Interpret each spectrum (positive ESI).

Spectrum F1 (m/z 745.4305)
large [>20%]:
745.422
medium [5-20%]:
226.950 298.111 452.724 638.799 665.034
Best ion formula, uncertain: C32H66NaO17+. This ion alone may not settle the call. It comes off at 3.8 min.

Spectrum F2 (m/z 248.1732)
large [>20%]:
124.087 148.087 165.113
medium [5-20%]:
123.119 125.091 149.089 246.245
Best ion formula, uncertain: C12H19N6+. What was isolated is the M+1 isotope of that ion. Estimated probability 0.68. It comes off at 8.6 min.

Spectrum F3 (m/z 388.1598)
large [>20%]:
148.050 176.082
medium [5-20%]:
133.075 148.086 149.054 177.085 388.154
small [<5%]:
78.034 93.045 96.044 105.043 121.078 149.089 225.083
[M+H]+ of C19H22ClN5O2; best candidate, uncertain: 4'-hydroxytrazodone, O=c1n(CCCN2CCN(c3ccc(O)c(Cl)c3)CC2)nc2ccccn12. Estimated probability 0.63. It comes off at 3.4 min.
Ranked candidates for C19H22ClN5O2 [M+H]+: 4'-hydroxytrazodone, O=c1n(CCCN2CCN(c3ccc(O)c(Cl)c3)CC2)nc2ccccn12, p=0.63; O=c1n(CCC[N+]2([O-])CCN(c3cccc(Cl)c3)CC2)nc2ccccn12, p=0.04; not listed, p=0.33

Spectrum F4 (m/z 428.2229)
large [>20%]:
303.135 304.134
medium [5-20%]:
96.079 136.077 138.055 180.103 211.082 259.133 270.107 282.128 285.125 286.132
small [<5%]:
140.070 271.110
Best ion formula, uncertain: C23H30N3O5+. Estimated probability 0.50. It comes off at 4.0 min.
Peaks: 96.079 C6H10N+; 138.055 C7H8NO2+; 140.070 C7H10NO2+; 180.103 C10H14NO2+; 259.133 C16H19O3+ loss of C7H11N3O2; 270.107 C11H16N3O5+ loss of C12H14; 271.110 C20H15O+ loss of C3H15N3O4; 282.128 C21H16N+ loss of C2H14N2O5; 304.134 C20H18NO2+ loss of C3H12N2O3

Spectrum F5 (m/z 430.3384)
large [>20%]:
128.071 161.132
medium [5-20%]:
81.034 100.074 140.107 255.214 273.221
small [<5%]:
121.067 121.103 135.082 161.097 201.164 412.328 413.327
C27H44NO3+; most likely C27H43NO3 as [M+H]+. No structure assigned. Likely class: Steroids and steroid derivatives. Estimated probability 0.85. It comes off at 4.5 min.
Peaks: 81.034 C5H5O+; 100.074 C5H10NO+; 128.071 C6H10NO2+; 140.107 C8H14NO+; 161.132 C12H17+; 201.164 C15H21+; 273.221 C19H29O+ loss of C8H15NO2

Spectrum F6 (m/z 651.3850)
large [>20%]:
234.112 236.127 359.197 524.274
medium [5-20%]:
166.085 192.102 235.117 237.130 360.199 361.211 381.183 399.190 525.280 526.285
Best ion formula, uncertain: C36H51N4O7+. Estimated probability 0.65. It comes off at 5.2 min.
Peaks: 166.085 C9H12NO2+; 192.102 C11H14NO2+; 234.112 C13H16NO3+; 236.127 C13H18NO3+; 381.183 C22H25N2O4+; 525.280 C31H41O7+ loss of C5H10N4; 526.285 C29H40N3O6+ loss of C7H11NO

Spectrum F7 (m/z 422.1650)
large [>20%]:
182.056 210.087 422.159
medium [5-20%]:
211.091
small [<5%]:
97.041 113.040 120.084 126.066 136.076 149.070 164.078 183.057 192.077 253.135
C19H25ClN5O4+; most likely C19H24ClN5O4 as [M+H]+. No structure assigned. Likely class: Diazinanes. Estimated probability 0.85. It comes off at 2.8 min.
Ranked candidates for C19H24ClN5O4 [M+H]+: O=c1n(CCCN2CCN(c3ccc(O)c(Cl)c3)CC2)nc2n1C=CC(O)C2O, p=0.50; not listed, p=0.50

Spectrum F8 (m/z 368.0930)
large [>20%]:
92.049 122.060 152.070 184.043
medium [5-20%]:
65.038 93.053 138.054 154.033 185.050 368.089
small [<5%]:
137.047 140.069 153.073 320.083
[M+H]+ of C16H15F2N3O3S; best candidate, uncertain: Pantoprazole sulfide, COc1ccnc(CSc2nc3ccc(OC(F)F)cc3[nH]2)c1OC. A better scan would help confirm this. Estimated probability 0.51. It comes off at 4.4 min.
Ranked candidates for C16H15F2N3O3S [M+H]+: Pantoprazole sulfide, COc1ccnc(CSc2nc3ccc(OC(F)F)cc3[nH]2)c1OC, p=0.51; not listed, p=0.49

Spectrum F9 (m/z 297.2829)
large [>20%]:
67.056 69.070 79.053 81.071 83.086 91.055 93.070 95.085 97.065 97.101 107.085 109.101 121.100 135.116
Best ion formula, uncertain: C19H37O2+. A better scan would help confirm this. Estimated probability 0.69. It comes off at 8.6 min.
Peaks: 67.056 C5H7+; 69.070 C5H9+; 79.053 C6H7+; 81.071 C6H9+; 83.086 C6H11+; 91.055 C7H7+; 93.070 C7H9+; 95.085 C7H11+; 97.065 C6H9O+; 97.101 C7H13+; 107.085 C8H11+ loss of C11H26O2; 109.101 C8H13+ loss of C11H24O2; 121.100 C9H13+ loss of C10H24O2; 135.116 C10H15+ loss of C9H22O2

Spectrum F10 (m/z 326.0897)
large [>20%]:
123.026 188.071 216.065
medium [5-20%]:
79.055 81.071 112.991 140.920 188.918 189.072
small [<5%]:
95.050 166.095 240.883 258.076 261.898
Best ion formula, uncertain: C18H16NO3S+. Estimated probability 0.50. It comes off at 4.8 min.
Peaks: 79.055 C6H7+; 81.071 C6H9+; 95.050 C6H7O+; 123.026 C7H7S+; 189.072 C12H13S+ loss of C6H3NO3; 216.065 C12H10NO3+ loss of C6H6S

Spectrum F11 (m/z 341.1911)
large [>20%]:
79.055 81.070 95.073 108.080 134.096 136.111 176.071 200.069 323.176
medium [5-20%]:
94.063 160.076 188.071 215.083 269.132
Best ion formula, uncertain: C20H25N2O3+. Estimated probability 0.72. It comes off at 3.5 min.
Peaks: 79.055 C6H7+; 81.070 C6H9+; 94.063 C6H8N+; 108.080 C7H10N+; 134.096 C9H12N+; 136.111 C9H14N+; 160.076 C10H10NO+ loss of C10H15NO2; 176.071 C10H10NO2+ loss of C10H15NO; 188.071 C11H10NO2+ loss of C9H15NO; 200.069 C12H10NO2+ loss of C8H15NO; 323.176 C20H23N2O2+ loss of H2O
Ranked candidates for C20H24N2O3 [M+H]+: C=CC1CN2CCC1CC2C(O)c1cc[n+]([O-])c2ccc(OC)cc12, p=0.05; C=CC1CN2CCC1CC2C(O)c1cc(=O)[nH]c2ccc(OC)cc12, p=0.05; C=CC1CN2CCC1CC2C(O)C1=c2cc(OC)ccc2=NC(=O)C1, p=0.03; not listed, p=0.87

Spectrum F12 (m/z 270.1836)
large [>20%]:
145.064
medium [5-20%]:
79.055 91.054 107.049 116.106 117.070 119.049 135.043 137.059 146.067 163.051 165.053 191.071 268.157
Best ion formula, uncertain: C18H24NO+. Estimated probability 0.52. It comes off at 3.0 min.
Peaks: 79.055 C6H7+ loss of C12H17NO; 91.054 C7H7+ loss of C11H17NO; 107.049 C7H7O+ loss of C11H17N; 116.106 C6H14NO+ loss of C12H10; 117.070 C9H9+ loss of C9H15NO; 119.049 C8H7O+ loss of C10H17N; 145.064 C10H9O+ loss of C8H15N

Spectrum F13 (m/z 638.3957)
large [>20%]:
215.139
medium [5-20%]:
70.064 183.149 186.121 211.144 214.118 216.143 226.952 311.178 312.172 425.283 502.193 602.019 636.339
C30H52N7O8+; most likely C30H51N7O8 as [M+H]+. No structure assigned. Estimated probability 0.90. It comes off at 3.8 min.
Peaks: 70.064 C4H8N+; 183.149 C10H19N2O+; 211.144 C11H19N2O2+; 214.118 C9H16N3O3+; 215.139 C10H19N2O3+

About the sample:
Organism or sample type: Homo sapiens
Mass spectrometer: maXis
Preparation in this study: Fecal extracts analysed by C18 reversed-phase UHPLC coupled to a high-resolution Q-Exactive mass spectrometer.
Clinical group: ulcerative colitis
Material: feces
Data set: IBD Severity Part 2 Human Samples
Tags: Human, IBD, Fecal, Serum
Accession: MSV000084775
